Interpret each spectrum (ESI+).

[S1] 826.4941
67.0551 (77, C5H7+), 69.0707 (80, C5H9+), 79.0549 (100, C6H7+), 81.0706 (72, C6H9+), 91.0548 (79, C7H7+), 93.0705 (69, C7H9+), 95.0861 (45, C7H11+), 97.0655 (29, C6H9O+), 105.0703 (44, C8H9+), 107.0496 (24, C7H7O+), 107.0860 (43, C8H11+), 119.0858 (44, C9H11+), 121.1015 (38, C9H13+), 131.0857 (41, C10H11+), 133.1014 (30, C10H13+), 145.1011 (27, C11H13+), 149.0962 (37, C10H13O+), 291.1951 (100), 337.2004 (25), 365.2326 (41, C21H33O5+), 531.3325 (43, C31H47O7+), 611.3967 (39)
Annotation?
Ion C43H72NO14+, likely [M+NH4]+ of C43H68O14; structure open. CE 27.5.

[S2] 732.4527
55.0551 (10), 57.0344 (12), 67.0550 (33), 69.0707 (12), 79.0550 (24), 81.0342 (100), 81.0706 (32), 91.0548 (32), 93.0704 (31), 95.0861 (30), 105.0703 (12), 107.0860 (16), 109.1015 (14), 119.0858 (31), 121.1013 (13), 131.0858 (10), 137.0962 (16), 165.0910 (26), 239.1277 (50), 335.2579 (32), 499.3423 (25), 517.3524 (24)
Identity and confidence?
Fragments with one fitting formula: 137.0962 C9H13O+, 131.0858 C10H11+, 121.1013 C9H13+, 119.0858 C9H11+, 109.1015 C8H13+, 107.0860 C8H11+, 105.0703 C8H9+, 95.0861 C7H11+, 93.0704 C7H9+, 91.0548 C7H7+. CE 27.5.

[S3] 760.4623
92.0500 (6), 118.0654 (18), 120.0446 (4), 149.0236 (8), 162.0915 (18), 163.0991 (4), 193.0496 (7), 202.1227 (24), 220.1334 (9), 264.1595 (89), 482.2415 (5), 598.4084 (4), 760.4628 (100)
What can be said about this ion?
Fragments with one fitting formula: 162.0915 C10H12NO+, 118.0654 C8H8N+, 92.0500 C6H6N+. CE 27.5.

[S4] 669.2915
391.1953 (2), 393.2074 (2), 405.1631 (2), 407.2258 (5, C29H29NO+•), 419.1818 (4, C21H27N2O7+), 420.1937 (2, C24H26N3O4+), 421.2020 (4, C26H29O5+), 433.2070 (4), 434.2114 (4), 435.2182 (8), 447.1807 (2, C27H27O6+), 447.2265 (1), 449.1965 (6, C27H29O6+), 461.1967 (1, C28H29O6+), 462.2030 (4, C26H28N3O5+), 463.2122 (5, C28H31O6+), 521.2582 (9, C34H35NO4+•), 522.2245 (1, C28H32N3O7+), 549.2500 (23), 581.2784 (4), 609.2710 (14, C35H37N4O6+), 669.2916 (100, precursor)
Annotation?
Tentative composition C37H41N4O8+. CE 27.5.

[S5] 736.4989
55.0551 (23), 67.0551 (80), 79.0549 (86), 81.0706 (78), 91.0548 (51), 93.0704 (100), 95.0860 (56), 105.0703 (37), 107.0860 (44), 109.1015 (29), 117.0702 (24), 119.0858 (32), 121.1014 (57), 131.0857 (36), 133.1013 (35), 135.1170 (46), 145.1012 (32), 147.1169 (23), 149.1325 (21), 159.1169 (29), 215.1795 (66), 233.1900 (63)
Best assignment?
Fragments with one fitting formula: 159.1169 C12H15+, 149.1325 C11H17+, 147.1169 C11H15+, 145.1012 C11H13+, 135.1170 C10H15+, 133.1013 C10H13+, 131.0857 C10H11+, 121.1014 C9H13+, 119.0858 C9H11+, 117.0702 C9H9+, 109.1015 C8H13+, 107.0860 C8H11+, 105.0703 C8H9+, 95.0860 C7H11+, 93.0704 C7H9+, 91.0548 C7H7+, 81.0706 C6H9+. CE 27.5.

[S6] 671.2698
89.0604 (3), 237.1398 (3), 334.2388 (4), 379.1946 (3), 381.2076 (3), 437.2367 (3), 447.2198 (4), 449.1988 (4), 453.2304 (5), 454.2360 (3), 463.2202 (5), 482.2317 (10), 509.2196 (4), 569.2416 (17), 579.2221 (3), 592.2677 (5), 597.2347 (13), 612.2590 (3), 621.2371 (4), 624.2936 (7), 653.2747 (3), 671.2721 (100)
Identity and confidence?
Fragments with one fitting formula: 89.0604 C4H9O2+. CE 27.5.

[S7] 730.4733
55.0551 (19, C4H7+), 67.0551 (72, C5H7+), 69.0707 (11, C5H9+), 71.0499 (21, C4H7O+), 79.0549 (56, C6H7+), 81.0706 (100, C6H9+), 83.0862 (10, C6H11+), 85.0655 (9, C5H9O+), 91.0548 (32, C7H7+), 93.0705 (56, C7H9+), 95.0861 (26, C7H11+), 105.0703 (19, C8H9+), 107.0860 (17, C8H11+), 109.1016 (11, C8H13+), 121.1014 (25, C9H13+), 123.1171 (14, C9H15+), 133.1014 (18, C10H13+), 301.2011 (16, C16H29O5+), 307.2270 (36, C19H31O3+), 475.3420 (90, C29H47O5+), 501.3587 (11), 533.3838 (97, C32H53O6+)
Identity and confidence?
Ion C38H68NO12+, likely [M+NH4]+ of C38H64O12; structure open. CE 27.5.

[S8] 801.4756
61.0293 (5, C2H5O2+), 67.0551 (5, C5H7+), 69.0343 (3, C4H5O+), 69.0707 (3, C5H9+), 73.0292 (3, C3H5O2+), 79.0549 (4, C6H7+), 81.0705 (3, C6H9+), 85.0291 (5, C4H5O2+), 91.0397 (2, C3H7O3+), 91.0550 (3, C7H7+), 93.0704 (4, C7H9+), 95.0861 (3, C7H11+), 97.0291 (5, C5H5O2+), 101.0241 (2, C4H5O3+), 105.0705 (2, C8H9+), 107.0862 (2, C8H11+), 121.1018 (2, C9H13+), 243.0851 (2, C9H16NaO6+), 333.2053 (2, C18H30NaO4+), 491.2628 (9, C25H40NaO8+), 551.2859 (2, C29H43O10+), 801.4756 (100, precursor)
Which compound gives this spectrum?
Tentative composition C43H70NaO12+. CE 27.5.

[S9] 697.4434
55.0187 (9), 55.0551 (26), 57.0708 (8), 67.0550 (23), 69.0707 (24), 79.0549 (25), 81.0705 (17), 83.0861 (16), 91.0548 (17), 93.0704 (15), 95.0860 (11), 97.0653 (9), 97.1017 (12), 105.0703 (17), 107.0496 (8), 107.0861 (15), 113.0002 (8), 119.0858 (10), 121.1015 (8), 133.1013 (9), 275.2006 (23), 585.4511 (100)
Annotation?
Fragments with one fitting formula: 133.1013 C10H13+, 121.1015 C9H13+, 119.0858 C9H11+, 107.0861 C8H11+, 107.0496 C7H7O+, 105.0703 C8H9+, 97.1017 C7H13+, 97.0653 C6H9O+, 95.0860 C7H11+, 93.0704 C7H9+, 91.0548 C7H7+, 83.0861 C6H11+, 81.0705 C6H9+, 79.0549 C6H7+. Candidate ion formulas, none certain: C38H66O9P+ 0.33. CE 27.5.

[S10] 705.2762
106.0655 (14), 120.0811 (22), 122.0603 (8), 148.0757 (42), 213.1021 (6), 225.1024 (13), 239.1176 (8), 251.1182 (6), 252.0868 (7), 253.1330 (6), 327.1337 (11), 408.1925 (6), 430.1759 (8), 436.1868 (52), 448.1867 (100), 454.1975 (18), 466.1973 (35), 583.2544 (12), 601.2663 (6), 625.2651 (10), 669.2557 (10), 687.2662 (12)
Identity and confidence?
Mass differences fit H2O to 687.2662, 2 H2O to 669.2557. Fragments with one fitting formula: 148.0757 C9H10NO+, 122.0603 C7H8NO+, 120.0811 C8H10N+, 106.0655 C7H8N+. CE 27.5.

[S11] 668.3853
61.0293 (20, C2H5O2+), 67.0551 (47, C5H7+), 79.0549 (14, C6H7+), 81.0706 (59, C6H9+), 85.0291 (25, C4H5O2+), 91.0396 (22, C3H7O3+), 91.0547 (14, C7H7+), 93.0705 (15, C7H9+), 95.0861 (55, C7H11+), 97.0289 (12, C5H5O2+), 109.1015 (17, C8H13+), 119.0859 (12, C9H11+), 121.1015 (16, C9H13+), 133.1013 (16, C10H13+), 135.1170 (15, C10H15+), 137.1326 (15, C10H17+), 151.1483 (13, C11H19+), 161.1327 (12, C12H17+), 163.0603 (19, C6H11O5+), 217.1953 (64, C16H25+), 235.2058 (100, C16H27O+), 309.2425 (22, C19H33O3+)
What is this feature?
Tentative composition C31H58NO14+. CE 27.5.

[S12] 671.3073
367.1913 (2, C23H27O4+), 438.2059 (2), 439.2150 (2), 453.2315 (6, C30H31NO3+•), 469.2616 (2, C29H33N4O2+), 476.2210 (2), 477.2305 (2, C30H29N4O2+), 483.2416 (2), 497.2562 (3, C30H33N4O3+), 503.2097 (2, C33H29NO4+•), 512.2784 (3), 525.2501 (3), 538.2587 (2), 540.2725 (9, C29H38N3O7+), 561.2451 (2), 563.2654 (2), 579.2614 (2, C34H35N4O5+), 589.2424 (2, C32H35N3O8+•), 607.2560 (2, C35H35N4O6+), 611.2871 (3, C35H39N4O6+), 639.2803 (9), 671.3077 (100, precursor)
Annotation?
Ion C37H43N4O8+, likely [M+H]+ of C37H42N4O8; structure open. CE 27.5.
Structure candidates for C37H42N4O8 [M+H]+, most likely first: CCC1c2cc3[nH]c(c(C(=O)C(=O)OC)c4nc(cc5[nH]c(cc(n2)C1C)c(C(C)=O)c5C)C(C)C4CCC(=O)OC)c(C(=O)OC)c3C 0.11; CCc1c(C(=O)OC)c2[nH]c1cc1nc(cc3[nH]c(cc4nc(c2CC(=O)OC)C(CCC(=O)OC)C4C)c(C)c3C=O)C(=O)C1(C)CC 0.08; none of these 0.81

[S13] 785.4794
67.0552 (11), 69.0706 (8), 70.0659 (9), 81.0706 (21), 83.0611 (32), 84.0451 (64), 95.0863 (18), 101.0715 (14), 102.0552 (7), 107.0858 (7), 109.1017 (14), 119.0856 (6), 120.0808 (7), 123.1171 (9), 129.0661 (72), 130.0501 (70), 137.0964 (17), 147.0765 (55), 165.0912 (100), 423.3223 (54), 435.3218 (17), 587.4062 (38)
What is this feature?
Fragments with one fitting formula: 147.0765 C5H11N2O3+, 137.0964 C9H13O+, 130.0501 C5H8NO3+, 129.0661 C5H9N2O2+, 123.1171 C9H15+, 120.0808 C8H10N+, 119.0856 C9H11+, 109.1017 C8H13+, 107.0858 C8H11+, 102.0552 C4H8NO2+, 101.0715 C4H9N2O+. CE 27.5.

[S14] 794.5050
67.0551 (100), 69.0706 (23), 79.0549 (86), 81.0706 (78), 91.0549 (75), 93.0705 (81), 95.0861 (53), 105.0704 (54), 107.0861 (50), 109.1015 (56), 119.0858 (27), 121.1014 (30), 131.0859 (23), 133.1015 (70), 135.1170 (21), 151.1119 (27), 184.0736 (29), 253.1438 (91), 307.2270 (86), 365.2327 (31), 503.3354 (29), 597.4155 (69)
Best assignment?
Fragments with one fitting formula: 151.1119 C10H15O+, 135.1170 C10H15+, 133.1015 C10H13+, 131.0859 C10H11+, 121.1014 C9H13+, 119.0858 C9H11+, 109.1015 C8H13+, 107.0861 C8H11+, 105.0704 C8H9+, 95.0861 C7H11+, 93.0705 C7H9+, 91.0549 C7H7+. CE 27.5.

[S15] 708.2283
71.0499 (4, C4H7O+), 85.0290 (5, C4H5O2+), 121.0286 (5, C7H5O2+), 299.0549 (100, C16H11O6+)
What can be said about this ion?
Tentative composition C36H38NO14+. CE 27.5.

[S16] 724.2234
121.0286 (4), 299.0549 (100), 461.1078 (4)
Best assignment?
Candidate ion formulas, none certain: C36H38NO15+ 0.59. Assuming C36H38NO15+: fragment formulas: 461.1078 C22H21O11+, 299.0549 C16H11O6+, 121.0286 C7H5O2+. CE 27.5.

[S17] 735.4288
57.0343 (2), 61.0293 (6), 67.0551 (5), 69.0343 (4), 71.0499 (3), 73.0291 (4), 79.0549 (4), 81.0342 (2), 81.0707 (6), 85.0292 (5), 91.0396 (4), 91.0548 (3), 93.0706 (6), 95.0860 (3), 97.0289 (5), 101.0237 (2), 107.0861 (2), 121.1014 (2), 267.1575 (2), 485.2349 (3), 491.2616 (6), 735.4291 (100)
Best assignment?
Fragments with one fitting formula: 121.1014 C9H13+, 107.0861 C8H11+, 101.0237 C4H5O3+, 97.0289 C5H5O2+, 95.0860 C7H11+, 93.0706 C7H9+, 91.0548 C7H7+, 91.0396 C3H7O3+. CE 27.5.

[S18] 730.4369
67.0551 (66, C5H7+), 79.0550 (78, C6H7+), 81.0706 (61, C6H9+), 91.0548 (39, C7H7+), 93.0704 (78, C7H9+), 95.0861 (38, C7H11+), 105.0704 (25, C8H9+), 107.0496 (30, C7H7O+), 107.0859 (42, C8H11+), 119.0860 (22, C9H11+), 121.1015 (50, C9H13+), 135.1169 (38, C10H15+), 145.1011 (39, C11H13+), 163.1119 (46, C11H15O+), 173.0961 (22, C12H13O+), 215.1795 (23, C16H23+), 265.1435 (32, C15H21O4+), 283.1541 (91, C15H23O5+), 301.1649 (50, C15H25O6+), 307.2269 (100, C19H31O3+), 515.3375 (54), 533.3480 (70, C31H49O7+)
Identity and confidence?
Ion C37H64NO13+, likely [M+NH4]+ of C37H60O13; structure open. CE 27.5.

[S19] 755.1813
55.0551 (5, C4H7+), 83.0498 (31, C5H7O+), 85.0291 (16, C4H5O2+), 111.0444 (7, C6H7O2+), 121.0287 (26, C7H5O2+), 129.0548 (9, C6H9O3+), 133.0285 (4, C8H5O2+), 153.0182 (6, C7H5O4+), 163.0391 (8, C9H7O3+), 257.0446 (11, C14H9O5+), 287.0549 (100, C15H11O6+), 391.0811 (24, C22H15O7+), 405.0601 (5), 419.0761 (56, C23H15O8+), 421.0914 (5), 447.0711 (28, C24H15O9+), 465.0819 (5, C24H17O10+), 609.1236 (18, C30H25O14+)
Which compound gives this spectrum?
Ion C36H35O18+, likely [M+H]+ of C36H34O18; structure open. CE 27.5.

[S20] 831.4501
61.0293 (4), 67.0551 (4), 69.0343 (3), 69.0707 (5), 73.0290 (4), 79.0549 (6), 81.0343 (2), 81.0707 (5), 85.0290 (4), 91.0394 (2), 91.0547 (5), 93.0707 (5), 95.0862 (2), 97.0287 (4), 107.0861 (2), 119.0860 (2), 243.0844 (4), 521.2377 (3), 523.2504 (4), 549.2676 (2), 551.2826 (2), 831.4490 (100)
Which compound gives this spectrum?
Fragments with one fitting formula: 119.0860 C9H11+, 107.0861 C8H11+, 97.0287 C5H5O2+, 95.0862 C7H11+, 91.0547 C7H7+, 91.0394 C3H7O3+, 85.0290 C4H5O2+, 73.0290 C3H5O2+. CE 27.5.

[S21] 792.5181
55.0551 (7, C4H7+), 67.0551 (18, C5H7+), 69.0707 (8, C5H9+), 79.0550 (8, C6H7+), 81.0706 (16, C6H9+), 91.0547 (4, C7H7+), 93.0705 (9, C7H9+), 95.0860 (10, C7H11+), 98.0606 (11, C5H8NO+), 105.0703 (5, C8H9+), 107.0860 (5, C8H11+), 109.0652 (4, C7H9O+), 121.0652 (5, C8H9O+), 165.1275 (10, C11H17O+), 304.2636 (100, C20H34NO+), 335.2583 (7, C21H35O3+), 360.2902 (6, C23H38NO2+), 373.2734 (5), 391.2840 (28)
Which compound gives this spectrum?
[M+H]+ of C44H74NO9P; a weak lead is CCC=CCC=CCC=CCCCCCCCC(=O)NCCOP(=O)(O)OCC(COC(=O)CC)OC(=O)CCCCC=CCC=CCC=CCCCCC or something close to it. Class: Glycerophospholipids. CE 27.5.

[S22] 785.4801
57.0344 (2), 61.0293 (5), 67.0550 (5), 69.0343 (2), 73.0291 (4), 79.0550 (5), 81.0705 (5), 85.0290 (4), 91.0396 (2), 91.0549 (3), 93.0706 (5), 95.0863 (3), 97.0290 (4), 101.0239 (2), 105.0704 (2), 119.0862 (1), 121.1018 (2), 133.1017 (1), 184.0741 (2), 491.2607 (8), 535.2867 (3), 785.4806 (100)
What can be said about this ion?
Fragments with one fitting formula: 133.1017 C10H13+, 121.1018 C9H13+, 119.0862 C9H11+, 105.0704 C8H9+, 101.0239 C4H5O3+, 97.0290 C5H5O2+, 93.0706 C7H9+, 91.0549 C7H7+, 91.0396 C3H7O3+, 85.0290 C4H5O2+, 81.0705 C6H9+. CE 27.5.

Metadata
Study organism: Raphanus sativus
Mass spectrometer: Q Exactive
Data set: Reference metabolome of Raphanus sativus, several tissues, redundant spectra removed
